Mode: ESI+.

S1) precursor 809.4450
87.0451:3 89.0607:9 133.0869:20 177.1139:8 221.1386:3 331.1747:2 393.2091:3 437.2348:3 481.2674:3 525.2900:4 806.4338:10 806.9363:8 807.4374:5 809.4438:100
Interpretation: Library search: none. No confident formula. Low-mass fragments fit 89.0607 C4H9O2+, 87.0451 C4H7O2+. Commonly read as 89.0607 (polyethylene glycol unit), though other structures fit. Elutes at 279 s.

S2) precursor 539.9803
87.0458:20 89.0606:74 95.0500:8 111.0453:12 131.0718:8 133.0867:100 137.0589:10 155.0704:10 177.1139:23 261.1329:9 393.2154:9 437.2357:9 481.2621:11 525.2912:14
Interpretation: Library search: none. No confident formula. Low-mass fragments fit 131.0718 C6H11O3+, 111.0453 C6H7O2+, 89.0606 C4H9O2+. Commonly read as 89.0606 (polyethylene glycol unit), though other structures fit. Elutes at 279 s.

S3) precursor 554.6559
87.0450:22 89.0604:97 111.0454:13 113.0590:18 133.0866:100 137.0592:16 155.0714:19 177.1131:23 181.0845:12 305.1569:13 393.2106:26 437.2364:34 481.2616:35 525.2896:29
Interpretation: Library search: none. No confident formula. Low-mass fragments fit 111.0454 C6H7O2+, 89.0604 C4H9O2+, 87.0450 C4H7O2+. Commonly read as 89.0604 (polyethylene glycol unit), though other structures fit. Elutes at 280 s.

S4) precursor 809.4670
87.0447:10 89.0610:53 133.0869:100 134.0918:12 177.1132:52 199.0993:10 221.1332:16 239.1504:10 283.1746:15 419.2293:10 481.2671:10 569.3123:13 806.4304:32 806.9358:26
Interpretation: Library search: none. No confident formula. Low-mass fragments fit 89.0610 C4H9O2+, 87.0447 C4H7O2+. Commonly read as 89.0610 (polyethylene glycol unit), though other structures fit. Elutes at 280 s.

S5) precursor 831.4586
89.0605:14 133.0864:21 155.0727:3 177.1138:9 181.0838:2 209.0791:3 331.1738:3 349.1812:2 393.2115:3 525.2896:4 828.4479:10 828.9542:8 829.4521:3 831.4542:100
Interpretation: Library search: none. No confident formula. Low-mass fragments fit 89.0605 C4H9O2+. Commonly read as 89.0605 (polyethylene glycol unit), though other structures fit. Elutes at 281 s.

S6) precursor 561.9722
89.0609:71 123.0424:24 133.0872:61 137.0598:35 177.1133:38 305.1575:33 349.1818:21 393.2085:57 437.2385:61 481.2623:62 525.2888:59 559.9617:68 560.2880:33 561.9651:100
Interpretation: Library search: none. No confident formula. Low-mass fragments fit 133.0872 C6H13O3+, 89.0609 C4H9O2+. Commonly read as 133.0872 (polyethylene glycol unit), 89.0609 (polyethylene glycol unit), though other structures fit. Elutes at 281 s.

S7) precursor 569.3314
87.0450:12 [C4H7O2+] 89.0607:100 [C4H9O2+] 111.0443:10 [C6H7O2+] 123.0414:13 133.0869:91 [C6H13O3+] 134.0897:12 137.0602:16 155.0730:11 177.1127:24 [C8H17O4+] 349.1841:11 393.2095:21 437.2364:20 [C27H33O5+] 481.2628:15 [C29H37O6+] 525.2866:28
Interpretation: Ion formula probably C30H49O10+. This scan alone may not settle the call. Elutes at 282 s.

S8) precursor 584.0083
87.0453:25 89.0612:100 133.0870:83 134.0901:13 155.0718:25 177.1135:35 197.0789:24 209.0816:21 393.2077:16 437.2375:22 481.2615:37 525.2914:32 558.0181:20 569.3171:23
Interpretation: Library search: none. No confident formula. Low-mass fragments fit 155.0718 C8H11O3+, 89.0612 C4H9O2+, 87.0453 C4H7O2+. Commonly read as 89.0612 (polyethylene glycol unit), though other structures fit. Elutes at 283 s.

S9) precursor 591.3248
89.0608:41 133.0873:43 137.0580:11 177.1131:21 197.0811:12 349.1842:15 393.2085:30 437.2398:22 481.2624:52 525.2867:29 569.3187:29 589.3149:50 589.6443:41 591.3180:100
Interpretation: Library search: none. No confident formula. Low-mass fragments fit 133.0873 C6H13O3+, 89.0608 C4H9O2+. Commonly read as 133.0873 (polyethylene glycol unit), 89.0608 (polyethylene glycol unit), though other structures fit. Elutes at 284 s.

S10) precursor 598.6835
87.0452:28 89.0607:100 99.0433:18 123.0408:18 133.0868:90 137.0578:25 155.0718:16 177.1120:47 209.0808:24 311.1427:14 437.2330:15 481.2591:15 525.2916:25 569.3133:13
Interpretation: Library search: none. No confident formula. Low-mass fragments fit 155.0718 C8H11O3+, 89.0607 C4H9O2+, 87.0452 C4H7O2+. Commonly read as 89.0607 (polyethylene glycol unit), though other structures fit. Elutes at 285 s.

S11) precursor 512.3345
104.1082:21 [C5H14NO+] 123.0822:5 181.0833:8 184.0746:100 [C5H15NO4P+] 185.0771:7 193.0843:6 195.1006:6 197.0773:5 209.0786:5 223.0974:5 [C12H15O4+] 237.1113:6 267.1204:5 494.3316:6 512.3355:25 [C24H51NO8P+ precursor]
Interpretation: C24H51NO8P+; most likely C24H50NO8P as [M+H]+. No structure assigned. Likely class: Glycerophospholipids. Elutes at 334 s.
Chance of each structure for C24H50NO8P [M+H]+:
- 6% CCCCCCCCOC(COCCCCCCCC(=O)O)COP(=O)([O-])OCC[N+](C)(C)C (in silico)
- 6% CCCCCCCCOCC(COP(=O)([O-])OCC[N+](C)(C)C)OCCCCCCCC(=O)O (in silico)
- 88% none of these

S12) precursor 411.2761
100.1127:11 [C6H14N+] 105.0704:78 [C8H9+ (*C(C)c1ccccc1)] 106.0742:6 117.1395:10 [C6H17N2+] 123.0812:3 126.0913:7 [C7H12NO+] 143.1186:100 [C7H15N2O+] 144.1214:6 160.1458:18 [C7H18N3O+] 186.1245:42 [C8H16N3O2+] 203.1472:4 264.2083:8 [C15H26N3O+ (*NCCCCCCNC(=O)NC(C)c1ccccc1)] 290.1868:31 [C16H24N3O2+ (*C(=O)NCCCCCCNC(=O)NC(C)c1ccccc1)] 291.1890:5
Interpretation: [M+H]+ of C24H34N4O2, probably CC(NC(=O)NCCCCCCNC(=O)NC(C)c1ccccc1)c1ccccc1. Elutes at 347 s.
Chance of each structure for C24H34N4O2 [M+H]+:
- 78% CC(NC(=O)NCCCCCCNC(=O)NC(C)c1ccccc1)c1ccccc1
- 22% none of these

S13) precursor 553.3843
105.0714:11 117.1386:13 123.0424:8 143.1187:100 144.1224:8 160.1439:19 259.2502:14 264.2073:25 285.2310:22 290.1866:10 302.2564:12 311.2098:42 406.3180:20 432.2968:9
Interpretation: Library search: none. No confident formula. Low-mass fragments fit 117.1386 C6H17N2+, 105.0714 C8H9+. Elutes at 354 s.

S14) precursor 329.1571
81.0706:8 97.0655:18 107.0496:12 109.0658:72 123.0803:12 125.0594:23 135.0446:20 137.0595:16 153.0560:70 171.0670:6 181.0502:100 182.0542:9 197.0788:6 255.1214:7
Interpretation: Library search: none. No confident formula. Low-mass fragments fit 109.0658 C7H9O+, 81.0706 C6H9+. Elutes at 397 s.

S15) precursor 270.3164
100.1125:1 102.1290:3 [C6H16N+] 109.0656:1 109.1011:1 111.0816:1 121.1018:1 123.0471:1 123.0795:2 137.0983:1 139.0076:1 184.2074:3 [C12H26N+] 186.2227:32 [C12H28N+] 187.2255:4 270.3162:100 [C18H40N+ precursor]
Interpretation: Ion formula C18H40N+; adduct and structure open. This scan alone may not settle the call. Elutes at 403 s.

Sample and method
Study organism: Homo sapiens
Acquired on: maXis
Study design: A foodomics reference dataset profiling metabolites of many foods, beverages, feces and plasma by untargeted LC-MS/MS. Each run is a different food item, so there is no designed comparison between conditions.
Preparation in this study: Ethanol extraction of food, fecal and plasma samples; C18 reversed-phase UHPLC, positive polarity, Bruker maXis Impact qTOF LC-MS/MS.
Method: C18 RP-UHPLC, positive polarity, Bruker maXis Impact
Extract: ethanol
Study: CIAO C18-LC-MS/MS Positive Polarity
